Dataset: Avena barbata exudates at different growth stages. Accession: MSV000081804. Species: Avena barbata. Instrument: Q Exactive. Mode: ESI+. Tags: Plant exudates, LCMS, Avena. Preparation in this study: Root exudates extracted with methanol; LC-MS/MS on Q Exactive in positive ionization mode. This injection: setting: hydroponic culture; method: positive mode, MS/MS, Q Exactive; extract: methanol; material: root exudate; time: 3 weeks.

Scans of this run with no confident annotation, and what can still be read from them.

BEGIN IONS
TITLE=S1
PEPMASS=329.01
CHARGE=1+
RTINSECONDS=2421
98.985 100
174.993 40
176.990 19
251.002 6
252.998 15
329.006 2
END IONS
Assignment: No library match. No confident formula.

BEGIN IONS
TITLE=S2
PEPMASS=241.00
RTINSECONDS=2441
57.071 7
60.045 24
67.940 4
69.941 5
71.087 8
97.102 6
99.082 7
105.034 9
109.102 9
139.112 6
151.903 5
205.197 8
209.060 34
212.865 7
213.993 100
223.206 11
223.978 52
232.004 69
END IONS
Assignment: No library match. No confident formula.

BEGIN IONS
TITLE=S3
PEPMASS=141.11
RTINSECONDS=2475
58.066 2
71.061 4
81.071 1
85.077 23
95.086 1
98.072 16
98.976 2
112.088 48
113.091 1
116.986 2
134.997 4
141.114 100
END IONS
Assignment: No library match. No confident formula.

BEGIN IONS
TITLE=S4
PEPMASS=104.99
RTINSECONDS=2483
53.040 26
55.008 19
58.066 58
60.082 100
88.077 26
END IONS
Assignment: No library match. No confident formula.

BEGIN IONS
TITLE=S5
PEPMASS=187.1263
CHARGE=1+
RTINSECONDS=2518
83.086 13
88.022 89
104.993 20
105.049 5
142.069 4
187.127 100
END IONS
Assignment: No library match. No confident formula. Small ions: 83.086 C6H11+.

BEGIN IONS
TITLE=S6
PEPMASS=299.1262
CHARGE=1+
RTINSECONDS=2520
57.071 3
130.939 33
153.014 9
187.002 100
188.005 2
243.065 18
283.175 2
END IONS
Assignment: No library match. No confident formula.

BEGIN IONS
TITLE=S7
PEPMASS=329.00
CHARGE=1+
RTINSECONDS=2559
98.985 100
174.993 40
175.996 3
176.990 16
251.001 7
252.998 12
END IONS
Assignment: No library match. No confident formula.

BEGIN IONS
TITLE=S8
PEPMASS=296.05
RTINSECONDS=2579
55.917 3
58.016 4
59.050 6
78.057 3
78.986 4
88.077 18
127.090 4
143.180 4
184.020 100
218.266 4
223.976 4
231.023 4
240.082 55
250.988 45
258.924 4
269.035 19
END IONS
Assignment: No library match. No confident formula. Small ions: 88.077 C4H10NO+, 59.050 C3H7O+.
